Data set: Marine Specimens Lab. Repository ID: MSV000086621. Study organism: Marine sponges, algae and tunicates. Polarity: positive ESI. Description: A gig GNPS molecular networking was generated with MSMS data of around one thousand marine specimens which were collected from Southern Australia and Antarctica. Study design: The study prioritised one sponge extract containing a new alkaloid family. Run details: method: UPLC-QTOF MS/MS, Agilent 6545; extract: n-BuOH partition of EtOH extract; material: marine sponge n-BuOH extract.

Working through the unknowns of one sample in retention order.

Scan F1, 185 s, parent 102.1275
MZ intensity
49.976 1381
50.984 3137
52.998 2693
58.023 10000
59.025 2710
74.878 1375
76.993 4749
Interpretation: Tentative composition C6H16N+. Much of the strong signal is not assigned to this ion.

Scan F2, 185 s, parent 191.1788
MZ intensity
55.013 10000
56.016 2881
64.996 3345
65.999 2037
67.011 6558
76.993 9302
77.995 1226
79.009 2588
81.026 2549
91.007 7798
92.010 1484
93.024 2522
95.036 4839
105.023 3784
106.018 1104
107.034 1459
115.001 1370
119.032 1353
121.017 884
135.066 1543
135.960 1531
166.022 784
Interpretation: The ion is C14H23+. This scan alone may not settle the call. Much of the strong signal is not assigned to this ion.

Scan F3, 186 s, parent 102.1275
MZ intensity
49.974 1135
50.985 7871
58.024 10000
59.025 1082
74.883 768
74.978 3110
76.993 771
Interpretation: Tentative composition C6H16N+. Much of the strong signal is not assigned to this ion.

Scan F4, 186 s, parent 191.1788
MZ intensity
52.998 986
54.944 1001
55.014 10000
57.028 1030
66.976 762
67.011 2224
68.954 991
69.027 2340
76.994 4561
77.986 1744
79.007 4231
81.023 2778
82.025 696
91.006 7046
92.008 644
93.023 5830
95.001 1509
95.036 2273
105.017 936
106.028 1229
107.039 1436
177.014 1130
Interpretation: The ion is C14H23+. This scan alone may not settle the call. Much of the strong signal is not assigned to this ion.

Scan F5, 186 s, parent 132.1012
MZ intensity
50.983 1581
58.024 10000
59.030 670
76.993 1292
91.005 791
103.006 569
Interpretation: Tentative composition C6H14NO2+. Much of the strong signal is not assigned to this ion.

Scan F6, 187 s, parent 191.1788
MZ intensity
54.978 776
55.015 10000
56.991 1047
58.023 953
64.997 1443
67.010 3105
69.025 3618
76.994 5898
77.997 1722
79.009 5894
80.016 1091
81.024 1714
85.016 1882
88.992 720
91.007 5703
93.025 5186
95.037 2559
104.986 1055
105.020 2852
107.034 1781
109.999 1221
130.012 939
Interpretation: The ion is C14H23+. This scan alone may not settle the call. Much of the strong signal is not assigned to this ion.

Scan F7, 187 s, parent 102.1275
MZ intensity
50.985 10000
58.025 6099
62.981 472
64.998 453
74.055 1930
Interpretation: Tentative composition C6H16N+. Much of the strong signal is not assigned to this ion.

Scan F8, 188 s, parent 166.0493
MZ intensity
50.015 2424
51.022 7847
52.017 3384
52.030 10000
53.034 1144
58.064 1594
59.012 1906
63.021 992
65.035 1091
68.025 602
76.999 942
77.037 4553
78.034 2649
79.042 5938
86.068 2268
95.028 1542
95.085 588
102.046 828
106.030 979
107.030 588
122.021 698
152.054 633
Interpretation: Tentative composition C8H8NO3+.
Annotated peaks: 106.030 C6H4NO+ loss of C2H4O2 | 78.034 C5H4N+ loss of C3H4O3 | 63.021 C5H3+ | 59.012 C2H3O2+ | 51.022 C4H3+

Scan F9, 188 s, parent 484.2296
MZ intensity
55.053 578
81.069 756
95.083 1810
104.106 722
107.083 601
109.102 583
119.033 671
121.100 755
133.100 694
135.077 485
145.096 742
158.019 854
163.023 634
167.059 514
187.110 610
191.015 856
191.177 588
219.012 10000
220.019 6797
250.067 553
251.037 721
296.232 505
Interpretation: By mass alone: 145.096 C6H13N2O2+, 109.102 C8H13+, 104.106 C5H14NO+, 55.053 C4H7+. Candidate ion formulas, none certain: C25H35NNaO7+, score 0.14. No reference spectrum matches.

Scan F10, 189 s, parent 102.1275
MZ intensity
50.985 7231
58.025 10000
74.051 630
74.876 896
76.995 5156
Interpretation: Tentative composition C6H16N+. Much of the strong signal is not assigned to this ion.

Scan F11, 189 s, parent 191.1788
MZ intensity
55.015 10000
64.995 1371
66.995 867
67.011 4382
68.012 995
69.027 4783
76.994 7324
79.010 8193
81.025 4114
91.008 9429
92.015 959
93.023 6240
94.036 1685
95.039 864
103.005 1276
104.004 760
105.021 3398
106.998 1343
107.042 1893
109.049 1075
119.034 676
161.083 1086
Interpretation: The ion is C14H23+. This scan alone may not settle the call. Much of the strong signal is not assigned to this ion.

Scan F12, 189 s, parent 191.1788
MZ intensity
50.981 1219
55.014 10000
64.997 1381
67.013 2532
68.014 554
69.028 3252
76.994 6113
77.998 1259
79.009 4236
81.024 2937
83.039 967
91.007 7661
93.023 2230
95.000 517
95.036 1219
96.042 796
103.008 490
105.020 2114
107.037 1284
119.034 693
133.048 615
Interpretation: The ion is C14H23+. This scan alone may not settle the call. Much of the strong signal is not assigned to this ion.

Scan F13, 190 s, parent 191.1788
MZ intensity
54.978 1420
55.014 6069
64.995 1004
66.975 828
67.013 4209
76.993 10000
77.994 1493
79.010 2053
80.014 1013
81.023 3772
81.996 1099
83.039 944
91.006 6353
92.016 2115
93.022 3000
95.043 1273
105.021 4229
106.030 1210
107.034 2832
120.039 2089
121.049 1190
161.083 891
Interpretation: The ion is C14H23+. This scan alone may not settle the call. Much of the strong signal is not assigned to this ion.

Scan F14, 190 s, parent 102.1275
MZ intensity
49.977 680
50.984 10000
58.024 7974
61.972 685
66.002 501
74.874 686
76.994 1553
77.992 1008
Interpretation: Tentative composition C6H16N+. Much of the strong signal is not assigned to this ion.

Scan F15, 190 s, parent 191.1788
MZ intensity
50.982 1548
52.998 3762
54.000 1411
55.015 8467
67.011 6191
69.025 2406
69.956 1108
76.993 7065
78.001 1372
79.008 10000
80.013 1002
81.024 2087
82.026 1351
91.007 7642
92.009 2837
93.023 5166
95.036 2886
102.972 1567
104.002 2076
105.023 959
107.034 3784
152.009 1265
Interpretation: The ion is C14H23+. This scan alone may not settle the call. Much of the strong signal is not assigned to this ion.

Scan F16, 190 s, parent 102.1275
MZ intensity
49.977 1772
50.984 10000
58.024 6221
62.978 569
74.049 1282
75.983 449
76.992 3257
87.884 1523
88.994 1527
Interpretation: Tentative composition C6H16N+. Much of the strong signal is not assigned to this ion.

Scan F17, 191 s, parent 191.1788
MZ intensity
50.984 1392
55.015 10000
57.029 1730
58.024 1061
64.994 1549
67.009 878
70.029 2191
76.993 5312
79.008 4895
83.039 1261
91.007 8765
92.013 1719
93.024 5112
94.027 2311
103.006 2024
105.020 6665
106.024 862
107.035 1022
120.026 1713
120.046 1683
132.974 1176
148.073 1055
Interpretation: The ion is C14H23+. This scan alone may not settle the call. Much of the strong signal is not assigned to this ion.

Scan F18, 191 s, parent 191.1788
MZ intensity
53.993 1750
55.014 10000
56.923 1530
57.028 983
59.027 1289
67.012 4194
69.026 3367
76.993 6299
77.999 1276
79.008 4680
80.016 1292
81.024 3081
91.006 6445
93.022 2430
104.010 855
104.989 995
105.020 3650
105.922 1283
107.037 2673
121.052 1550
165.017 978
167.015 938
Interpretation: The ion is C14H23+. This scan alone may not settle the call. Much of the strong signal is not assigned to this ion.

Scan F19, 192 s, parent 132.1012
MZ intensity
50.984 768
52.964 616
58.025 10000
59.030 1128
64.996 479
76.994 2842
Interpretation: Tentative composition C6H14NO2+. Much of the strong signal is not assigned to this ion.

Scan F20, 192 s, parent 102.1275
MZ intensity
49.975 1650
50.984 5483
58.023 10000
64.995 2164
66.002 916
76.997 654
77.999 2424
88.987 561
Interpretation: Tentative composition C6H16N+. Much of the strong signal is not assigned to this ion.

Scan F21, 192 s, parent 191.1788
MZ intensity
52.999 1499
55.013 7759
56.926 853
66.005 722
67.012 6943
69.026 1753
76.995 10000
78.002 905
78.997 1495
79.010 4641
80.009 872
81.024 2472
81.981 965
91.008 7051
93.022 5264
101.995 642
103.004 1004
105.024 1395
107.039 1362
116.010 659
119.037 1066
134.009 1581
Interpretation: The ion is C14H23+. This scan alone may not settle the call. Much of the strong signal is not assigned to this ion.

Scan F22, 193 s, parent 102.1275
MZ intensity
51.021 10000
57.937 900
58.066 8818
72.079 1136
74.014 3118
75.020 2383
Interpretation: C6H16N+; most likely C6H15N as [M+H]+. No structure assigned.
